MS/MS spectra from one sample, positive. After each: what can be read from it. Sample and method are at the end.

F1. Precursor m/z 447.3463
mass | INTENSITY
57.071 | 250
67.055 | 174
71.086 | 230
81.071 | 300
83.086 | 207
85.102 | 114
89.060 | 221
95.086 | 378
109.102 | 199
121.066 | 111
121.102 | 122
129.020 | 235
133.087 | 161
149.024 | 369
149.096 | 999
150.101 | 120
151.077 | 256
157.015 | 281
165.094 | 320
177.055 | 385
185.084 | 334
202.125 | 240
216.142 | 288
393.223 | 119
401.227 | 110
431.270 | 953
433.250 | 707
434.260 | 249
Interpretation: Ion formula probably C28H47O4+. This scan alone may not settle the call. Much of the strong signal is not assigned to this ion. Retention time: 5.6 min.

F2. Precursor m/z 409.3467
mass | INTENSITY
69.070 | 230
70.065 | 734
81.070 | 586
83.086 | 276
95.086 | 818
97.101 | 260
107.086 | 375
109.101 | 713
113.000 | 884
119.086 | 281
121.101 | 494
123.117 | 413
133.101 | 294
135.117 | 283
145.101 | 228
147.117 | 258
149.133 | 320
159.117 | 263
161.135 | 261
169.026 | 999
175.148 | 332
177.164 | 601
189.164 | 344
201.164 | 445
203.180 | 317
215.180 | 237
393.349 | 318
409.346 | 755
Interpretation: Fragments with one fitting formula: 121.101 C9H13+, 109.101 C8H13+, 95.086 C7H11+, 81.070 C6H9+, 70.065 C4H8N+. Commonly read as 70.065 (proline immonium), though other structures fit. No confident formula. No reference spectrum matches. Retention time: 5.6 min.

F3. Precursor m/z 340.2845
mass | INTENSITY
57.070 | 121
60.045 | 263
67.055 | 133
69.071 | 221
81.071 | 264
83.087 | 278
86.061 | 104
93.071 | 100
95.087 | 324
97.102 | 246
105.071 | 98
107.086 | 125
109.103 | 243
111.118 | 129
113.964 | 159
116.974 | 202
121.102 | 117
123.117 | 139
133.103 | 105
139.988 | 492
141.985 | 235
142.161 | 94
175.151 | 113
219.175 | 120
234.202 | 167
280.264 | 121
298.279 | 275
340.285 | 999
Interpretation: Neutral losses: C2H4O2 to 280.264. Peaks explained: 95.087 C7H11+, 83.087 C6H11+, 81.071 C6H9+. The ion is C20H38NO3+. Retention time: 5.6 min.

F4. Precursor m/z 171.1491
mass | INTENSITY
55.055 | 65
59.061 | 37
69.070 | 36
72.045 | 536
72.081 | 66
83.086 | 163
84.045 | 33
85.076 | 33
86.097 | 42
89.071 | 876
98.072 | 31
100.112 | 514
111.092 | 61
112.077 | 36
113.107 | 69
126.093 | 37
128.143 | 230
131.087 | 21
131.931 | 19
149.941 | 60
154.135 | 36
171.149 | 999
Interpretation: Neutral losses: HNCO to 128.143. Peaks explained: 128.143 C8H18N+, 100.112 C6H14N+, 89.071 C3H9N2O+, 72.045 C3H6NO+. Likely formula C9H18N2O ([M+H]+, ion C9H19N2O+). Retention time: 5.6 min.

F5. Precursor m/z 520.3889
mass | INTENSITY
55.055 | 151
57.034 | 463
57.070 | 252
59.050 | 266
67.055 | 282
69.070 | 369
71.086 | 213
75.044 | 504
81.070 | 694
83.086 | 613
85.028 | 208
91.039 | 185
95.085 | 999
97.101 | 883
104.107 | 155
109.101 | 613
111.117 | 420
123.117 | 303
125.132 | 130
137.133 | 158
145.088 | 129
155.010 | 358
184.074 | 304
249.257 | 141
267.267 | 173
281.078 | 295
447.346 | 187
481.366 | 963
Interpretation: Fragments with one fitting formula: 109.101 C8H13+, 97.101 C7H13+, 95.085 C7H11+, 83.086 C6H11+, 81.070 C6H9+. No confident formula. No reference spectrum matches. Retention time: 5.6 min.

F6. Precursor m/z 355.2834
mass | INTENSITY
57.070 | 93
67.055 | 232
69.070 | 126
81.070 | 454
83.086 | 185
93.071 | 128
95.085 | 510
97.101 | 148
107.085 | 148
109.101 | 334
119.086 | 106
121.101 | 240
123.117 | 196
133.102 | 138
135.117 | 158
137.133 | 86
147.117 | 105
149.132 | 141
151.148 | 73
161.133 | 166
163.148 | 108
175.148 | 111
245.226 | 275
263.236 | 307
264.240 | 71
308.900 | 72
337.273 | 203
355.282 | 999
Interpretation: Neutral losses: H2O to 337.273. The ion is C21H39O4+. This scan alone may not settle the call. Retention time: 5.6 min.

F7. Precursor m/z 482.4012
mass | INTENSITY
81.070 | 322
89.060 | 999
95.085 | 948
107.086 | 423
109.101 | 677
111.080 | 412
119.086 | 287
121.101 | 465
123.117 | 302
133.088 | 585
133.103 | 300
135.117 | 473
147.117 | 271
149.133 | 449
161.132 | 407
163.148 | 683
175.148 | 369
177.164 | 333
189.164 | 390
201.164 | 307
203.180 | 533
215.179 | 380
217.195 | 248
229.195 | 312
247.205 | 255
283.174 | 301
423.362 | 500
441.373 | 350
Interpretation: Ion formula probably C25H56NO7+. Likely class: Organooxygen compounds. This scan alone may not settle the call. Retention time: 5.6 min.

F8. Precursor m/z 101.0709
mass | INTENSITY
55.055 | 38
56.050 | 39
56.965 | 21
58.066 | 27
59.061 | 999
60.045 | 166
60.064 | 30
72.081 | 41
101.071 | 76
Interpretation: Neutral losses: C2H2O to 59.061. Likely formula C4H8N2O ([M+H]+, ion C4H9N2O+). Retention time: 5.6 min.

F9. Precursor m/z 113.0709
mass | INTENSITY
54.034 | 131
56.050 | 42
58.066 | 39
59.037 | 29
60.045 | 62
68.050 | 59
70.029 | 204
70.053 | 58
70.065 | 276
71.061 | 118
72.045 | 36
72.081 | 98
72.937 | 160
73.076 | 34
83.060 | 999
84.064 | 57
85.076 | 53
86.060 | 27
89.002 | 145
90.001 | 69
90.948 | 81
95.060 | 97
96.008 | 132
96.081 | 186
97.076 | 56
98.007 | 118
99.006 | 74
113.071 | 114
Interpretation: Neutral losses: CH2O to 83.060, C2H2O to 71.061, HNCO to 70.065. Peaks explained: 83.060 C4H7N2+, 70.065 C4H8N+. Likely formula C5H8N2O ([M+H]+, ion C5H9N2O+). Retention time: 5.6 min.

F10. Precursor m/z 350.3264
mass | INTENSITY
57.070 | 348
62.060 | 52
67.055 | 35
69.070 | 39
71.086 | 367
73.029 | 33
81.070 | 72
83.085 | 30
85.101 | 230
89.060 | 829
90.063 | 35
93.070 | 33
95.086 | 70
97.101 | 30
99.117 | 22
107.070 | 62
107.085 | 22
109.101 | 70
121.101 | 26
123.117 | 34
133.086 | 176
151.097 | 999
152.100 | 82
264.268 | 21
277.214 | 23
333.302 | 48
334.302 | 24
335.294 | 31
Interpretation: Main product ions: 151.097 C6H15O4+, 71.086 C5H11+, 57.070 C4H9+. [M+NH4]+ of C19H40O4; a weak lead is 2-[2-(2-tridecoxyethoxy)ethoxy]ethanol, CCCCCCCCCCCCCOCCOCCOCCO or something close to it. Likely class: Organooxygen compounds. Retention time: 5.6 min.
Structure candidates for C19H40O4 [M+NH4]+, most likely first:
  2-[2-(2-tridecoxyethoxy)ethoxy]ethanol, CCCCCCCCCCCCCOCCOCCOCCO 0.57
  2-[2-[2-(11-methyldodecoxy)ethoxy]ethoxy]ethanol, CC(C)CCCCCCCCCCOCCOCCOCCO 0.07
  not listed 0.36

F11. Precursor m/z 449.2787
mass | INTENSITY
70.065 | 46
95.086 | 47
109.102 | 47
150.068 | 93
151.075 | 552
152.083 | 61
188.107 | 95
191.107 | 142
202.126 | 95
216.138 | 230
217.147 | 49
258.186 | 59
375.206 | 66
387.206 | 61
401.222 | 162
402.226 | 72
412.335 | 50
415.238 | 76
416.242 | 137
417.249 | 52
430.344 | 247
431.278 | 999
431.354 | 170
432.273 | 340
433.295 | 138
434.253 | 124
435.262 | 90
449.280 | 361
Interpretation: Ion formula probably C28H37N2O3+. This scan alone may not settle the call. Much of the strong signal is not assigned to this ion. Retention time: 5.6 min.

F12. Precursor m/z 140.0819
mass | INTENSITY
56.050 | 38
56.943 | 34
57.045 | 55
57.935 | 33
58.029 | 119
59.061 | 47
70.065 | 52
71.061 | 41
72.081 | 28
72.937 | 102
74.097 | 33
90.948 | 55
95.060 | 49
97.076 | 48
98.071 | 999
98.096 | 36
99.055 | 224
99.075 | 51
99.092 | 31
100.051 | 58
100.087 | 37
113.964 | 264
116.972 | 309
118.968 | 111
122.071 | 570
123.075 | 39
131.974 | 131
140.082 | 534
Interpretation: Neutral losses: H2O to 122.071, C2H2O to 98.071. Fragments: 122.071 C6H8N3+, 100.051 C3H6N3O+, 99.055 C4H7N2O+, 98.071 C4H8N3+, 58.029 C2H4NO+, 57.045 C2H5N2+. Likely formula C6H9N3O ([M+H]+, ion C6H10N3O+). Retention time: 5.6 min.

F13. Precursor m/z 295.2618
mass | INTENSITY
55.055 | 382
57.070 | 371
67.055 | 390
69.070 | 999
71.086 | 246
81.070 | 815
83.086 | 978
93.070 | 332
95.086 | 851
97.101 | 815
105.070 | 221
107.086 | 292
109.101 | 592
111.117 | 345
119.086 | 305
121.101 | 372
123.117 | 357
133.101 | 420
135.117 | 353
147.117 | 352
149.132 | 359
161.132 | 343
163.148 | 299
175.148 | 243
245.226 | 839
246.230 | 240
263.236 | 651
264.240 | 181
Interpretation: Neutral losses: CH4O to 263.236. Fragments: 245.226 C18H29+, 95.086 C7H11+, 83.086 C6H11+, 69.070 C5H9+. Tentatively the lipid FA 18:1;O methyl ester (C19H36O3, [M+H-H2O]+). Retention time: 5.6 min.

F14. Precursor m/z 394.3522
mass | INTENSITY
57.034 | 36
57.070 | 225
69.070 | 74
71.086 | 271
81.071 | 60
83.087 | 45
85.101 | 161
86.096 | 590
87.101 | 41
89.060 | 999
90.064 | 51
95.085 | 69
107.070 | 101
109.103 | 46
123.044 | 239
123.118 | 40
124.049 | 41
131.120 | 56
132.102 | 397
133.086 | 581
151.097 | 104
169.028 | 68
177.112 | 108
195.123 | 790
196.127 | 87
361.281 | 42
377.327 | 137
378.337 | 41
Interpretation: Neutral losses: NH3 to 377.327. Assigned ions: 195.123 C8H19O5+, 85.101 C6H13+, 71.086 C5H11+, 57.070 C4H9+. Ion formula probably C21H48NO5+. Retention time: 5.7 min.

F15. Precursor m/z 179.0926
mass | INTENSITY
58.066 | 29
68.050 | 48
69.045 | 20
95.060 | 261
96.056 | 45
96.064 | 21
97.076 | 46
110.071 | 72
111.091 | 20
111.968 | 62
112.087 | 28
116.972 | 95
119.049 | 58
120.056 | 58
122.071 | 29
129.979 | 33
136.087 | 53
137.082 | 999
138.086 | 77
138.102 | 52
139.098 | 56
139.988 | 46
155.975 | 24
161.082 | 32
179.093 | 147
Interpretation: Neutral losses: C2H2O to 137.082. Likely formula C8H10N4O ([M+H]+, ion C8H11N4O+). Retention time: 5.7 min.

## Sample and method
Source: Mus musculus
MS platform: Q-Exactive
Preparation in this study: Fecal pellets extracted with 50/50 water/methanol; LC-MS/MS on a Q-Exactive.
Sample metadata: extract: 50/50 water/methanol; cage: 12; dose: 4 weeks; medium: high-fat diet; latitude and longitude as deposited: 32.84 N, 117.26 W; setting: On counter; genotype: LDLR knockout; material: feces; treatment: room air control; time: collection 1
Dataset: Mouse Fecal Metabolites
